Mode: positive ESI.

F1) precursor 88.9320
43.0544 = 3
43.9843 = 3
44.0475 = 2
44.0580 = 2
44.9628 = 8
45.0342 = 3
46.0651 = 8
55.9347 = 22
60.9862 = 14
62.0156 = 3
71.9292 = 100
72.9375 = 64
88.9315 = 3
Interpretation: Reads as inorganic or metal-containing ion. Confidence 0.80.

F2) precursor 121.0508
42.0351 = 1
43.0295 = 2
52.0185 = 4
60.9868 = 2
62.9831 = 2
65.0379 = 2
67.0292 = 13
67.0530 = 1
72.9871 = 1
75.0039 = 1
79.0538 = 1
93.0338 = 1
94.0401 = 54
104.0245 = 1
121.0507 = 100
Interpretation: [M+H]+ of C5H4N4, probably Purine, c1ncc2nc[nH]c2n1. Confidence 0.85.
Annotated peaks: 52.0185 C3H2N+ | 67.0292 C3H3N2+ | 94.0401 C4H4N3+ | 121.0507 C5H5N4+ precursor
Structure candidates for C5H4N4 [M+H]+, most likely first: Purine, c1ncc2nc[nH]c2n1 0.85 | not listed 0.15

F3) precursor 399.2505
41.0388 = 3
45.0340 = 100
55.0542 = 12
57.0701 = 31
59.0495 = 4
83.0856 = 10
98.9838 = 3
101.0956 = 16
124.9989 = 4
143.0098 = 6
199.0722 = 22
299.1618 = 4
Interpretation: [M+H]+ of C18H39O7P, probably Tri(butoxyethyl)phosphate, CCCCOCCOP(=O)(OCCOCCCC)OCCOCCCC. Likely class: Organic phosphoric acids and derivatives. Confidence 0.86.
Annotated peaks: 45.0340 C2H5O+ | 55.0542 C4H7+ | 57.0701 C4H9+ (*CCCC) | 59.0495 C3H7O+ | 83.0856 C6H11+ | 101.0956 C6H13O+ (*CCOCCCC) | 143.0098 C2H8O5P+ | 199.0722 C6H16O5P+
Structure candidates for C18H39O7P [M+H]+, most likely first: Tri(butoxyethyl)phosphate, CCCCOCCOP(=O)(OCCOCCCC)OCCOCCCC 0.86 | tris[2-(2-methylpropoxy)ethyl] phosphate, CC(C)COCCOP(=O)(OCCOCC(C)C)OCCOCC(C)C 0.05 | not listed 0.09

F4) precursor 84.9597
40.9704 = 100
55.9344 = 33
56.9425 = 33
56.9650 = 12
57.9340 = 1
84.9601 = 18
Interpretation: Reads as inorganic or metal-containing ion. Confidence 0.80.

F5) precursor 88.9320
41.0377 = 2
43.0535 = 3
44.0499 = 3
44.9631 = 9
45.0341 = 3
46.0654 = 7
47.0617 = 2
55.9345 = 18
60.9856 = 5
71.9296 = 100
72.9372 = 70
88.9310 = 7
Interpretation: Reads as inorganic or metal-containing ion. Confidence 0.80.

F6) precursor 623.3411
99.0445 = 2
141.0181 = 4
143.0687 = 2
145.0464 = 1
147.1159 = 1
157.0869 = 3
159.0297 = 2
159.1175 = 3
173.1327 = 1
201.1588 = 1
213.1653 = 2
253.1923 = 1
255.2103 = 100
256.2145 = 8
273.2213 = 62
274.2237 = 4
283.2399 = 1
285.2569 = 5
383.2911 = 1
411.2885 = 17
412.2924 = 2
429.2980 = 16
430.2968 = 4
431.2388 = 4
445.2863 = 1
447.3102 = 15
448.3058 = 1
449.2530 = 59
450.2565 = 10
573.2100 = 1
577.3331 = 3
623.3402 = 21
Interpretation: Likely formula C33H50O11 ([M+H]+, ion C33H51O11+). Confidence 0.89.
Annotated peaks: 255.2103 C19H27+ | 273.2213 C19H29O+ | 285.2569 C21H33+ | 411.2885 C27H39O3+ | 429.2980 C27H41O4+ | 447.3102 C27H43O5+ | 449.2530 C25H37O7+ | 623.3402 C33H51O11+ precursor
Structure candidates for C33H50O11 [M+H]+, most likely first: CC1C2C(CC3C4CCC5CC(OC6OC(C(=O)O)C(O)C(O)C6O)CCC5(C)C4CCC32C)OC12CCC(C(=O)O)CO2 (in silico) 0.12 | not listed 0.88

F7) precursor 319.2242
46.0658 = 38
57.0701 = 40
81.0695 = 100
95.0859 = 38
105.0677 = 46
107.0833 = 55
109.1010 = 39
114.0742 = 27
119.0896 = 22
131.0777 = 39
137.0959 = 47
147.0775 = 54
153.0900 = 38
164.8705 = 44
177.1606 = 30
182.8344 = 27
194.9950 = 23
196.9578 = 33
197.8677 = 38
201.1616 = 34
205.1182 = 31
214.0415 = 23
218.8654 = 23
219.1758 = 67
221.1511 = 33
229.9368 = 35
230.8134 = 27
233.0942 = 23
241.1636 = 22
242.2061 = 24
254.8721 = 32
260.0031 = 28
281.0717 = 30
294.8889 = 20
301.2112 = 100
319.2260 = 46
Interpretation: Best ion formula, uncertain: C18H32NaO3+.

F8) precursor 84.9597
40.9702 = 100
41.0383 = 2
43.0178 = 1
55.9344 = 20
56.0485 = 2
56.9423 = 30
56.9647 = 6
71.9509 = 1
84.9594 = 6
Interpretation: Reads as inorganic or metal-containing ion. Confidence 0.80.

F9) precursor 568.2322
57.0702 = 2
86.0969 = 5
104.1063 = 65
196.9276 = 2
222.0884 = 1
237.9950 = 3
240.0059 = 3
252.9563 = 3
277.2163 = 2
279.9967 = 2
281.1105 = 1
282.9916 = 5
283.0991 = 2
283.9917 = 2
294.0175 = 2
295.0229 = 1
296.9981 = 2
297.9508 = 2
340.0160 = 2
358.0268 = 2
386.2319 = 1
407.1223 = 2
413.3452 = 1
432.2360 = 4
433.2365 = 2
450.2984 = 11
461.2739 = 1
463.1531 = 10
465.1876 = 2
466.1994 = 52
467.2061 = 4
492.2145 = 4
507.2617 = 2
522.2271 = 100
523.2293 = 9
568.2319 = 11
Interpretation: Precursor loses CH2O2 to 522.2271. Small ions: 86.0969 C5H12N+.

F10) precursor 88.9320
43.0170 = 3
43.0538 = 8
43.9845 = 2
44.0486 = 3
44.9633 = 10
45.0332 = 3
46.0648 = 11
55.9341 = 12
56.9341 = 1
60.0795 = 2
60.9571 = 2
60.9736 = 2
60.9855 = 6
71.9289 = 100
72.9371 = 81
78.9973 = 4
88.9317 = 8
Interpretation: Reads as inorganic or metal-containing ion. Confidence 0.80.

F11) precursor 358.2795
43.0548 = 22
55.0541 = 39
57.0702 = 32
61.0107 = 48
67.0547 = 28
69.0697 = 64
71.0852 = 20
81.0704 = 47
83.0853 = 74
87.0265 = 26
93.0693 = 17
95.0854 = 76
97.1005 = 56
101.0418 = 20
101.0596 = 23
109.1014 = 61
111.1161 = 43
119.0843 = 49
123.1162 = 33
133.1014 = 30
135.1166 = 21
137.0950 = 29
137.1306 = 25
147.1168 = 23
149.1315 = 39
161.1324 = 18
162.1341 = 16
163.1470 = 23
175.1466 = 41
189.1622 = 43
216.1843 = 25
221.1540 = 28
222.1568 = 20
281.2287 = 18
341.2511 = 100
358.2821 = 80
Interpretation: Small ions: 147.1168 C11H15+, 135.1166 C10H15+, 133.1014 C10H13+, 123.1162 C9H15+, 111.1161 C8H15+, 109.1014 C8H13+, 101.0596 C5H9O2+, 97.1005 C7H13+, 95.0854 C7H11+, 93.0693 C7H9+, 83.0853 C6H11+, 71.0852 C5H11+, 69.0697 C5H9+, 57.0702 C4H9+, 55.0541 C4H7+.

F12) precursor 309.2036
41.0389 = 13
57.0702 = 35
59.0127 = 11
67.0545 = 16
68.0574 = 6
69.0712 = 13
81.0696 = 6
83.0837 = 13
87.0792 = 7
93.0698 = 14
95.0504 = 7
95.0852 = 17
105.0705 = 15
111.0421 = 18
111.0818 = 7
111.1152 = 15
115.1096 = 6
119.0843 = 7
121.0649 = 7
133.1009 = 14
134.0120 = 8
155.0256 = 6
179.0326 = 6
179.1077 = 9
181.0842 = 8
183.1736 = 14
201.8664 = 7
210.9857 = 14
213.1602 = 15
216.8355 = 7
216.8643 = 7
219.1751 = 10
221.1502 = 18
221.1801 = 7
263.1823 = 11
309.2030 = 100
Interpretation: Best ion formula, uncertain: C16H30NaO4+. Confidence 0.66.
Annotated peaks: 41.0389 C3H5+ | 57.0702 C4H9+ | 59.0127 C2H3O2+ | 67.0545 C5H7+ | 81.0696 C6H9+ | 93.0698 C7H9+ | 95.0852 C7H11+ | 105.0705 C8H9+ | 111.0421 C4H8NaO2+ | 121.0649 C8H9O+ | 133.1009 C10H13+ | 181.0842 C8H14NaO3+ | 183.1736 C12H23O+ | 219.1751 C15H23O+ | 221.1502 C12H22NaO2+ | 309.2030 C16H30NaO4+ precursor
Structure candidates for C16H30O4 [M+Na]+, most likely first: 2,2,4-Trimethyl-1,3-pentadienol diisobutyrate, CC(C)C(=O)OCC(C)(C)C(OC(=O)C(C)C)C(C)C 0.25 | not listed 0.75

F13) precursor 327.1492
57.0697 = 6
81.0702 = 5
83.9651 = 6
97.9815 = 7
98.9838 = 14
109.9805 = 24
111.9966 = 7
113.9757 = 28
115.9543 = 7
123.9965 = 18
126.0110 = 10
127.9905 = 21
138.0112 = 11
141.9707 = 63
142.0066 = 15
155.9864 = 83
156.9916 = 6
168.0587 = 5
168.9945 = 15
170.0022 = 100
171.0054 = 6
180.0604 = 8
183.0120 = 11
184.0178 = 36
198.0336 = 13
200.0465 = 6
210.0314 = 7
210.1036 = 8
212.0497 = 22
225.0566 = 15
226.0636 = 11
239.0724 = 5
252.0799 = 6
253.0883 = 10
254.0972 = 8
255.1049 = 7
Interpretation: Likely iron adduct ion: FeC15H29NO3+. Confidence 0.89.

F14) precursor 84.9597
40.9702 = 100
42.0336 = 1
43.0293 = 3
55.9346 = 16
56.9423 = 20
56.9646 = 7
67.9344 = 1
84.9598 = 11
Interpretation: Reads as inorganic or metal-containing ion. Confidence 0.80.

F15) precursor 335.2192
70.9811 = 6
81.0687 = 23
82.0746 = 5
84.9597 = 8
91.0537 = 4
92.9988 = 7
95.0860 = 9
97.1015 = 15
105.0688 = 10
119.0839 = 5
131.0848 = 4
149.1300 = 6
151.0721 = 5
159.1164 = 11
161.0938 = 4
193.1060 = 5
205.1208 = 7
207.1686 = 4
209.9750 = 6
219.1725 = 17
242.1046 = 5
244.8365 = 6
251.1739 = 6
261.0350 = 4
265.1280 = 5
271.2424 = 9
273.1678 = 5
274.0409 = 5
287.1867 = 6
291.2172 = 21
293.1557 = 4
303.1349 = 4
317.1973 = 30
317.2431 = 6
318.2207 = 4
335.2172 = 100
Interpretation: Composition C18H32NaO4+; not identified further. Another ion of the same compound would help confirm this.

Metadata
Organism: Homo sapiens
Mass spectrometer: 6545 Q-TOF LC/MS
Study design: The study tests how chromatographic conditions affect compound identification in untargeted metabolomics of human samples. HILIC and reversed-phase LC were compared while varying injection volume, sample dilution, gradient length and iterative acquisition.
Dose: 05 uL injection
Title: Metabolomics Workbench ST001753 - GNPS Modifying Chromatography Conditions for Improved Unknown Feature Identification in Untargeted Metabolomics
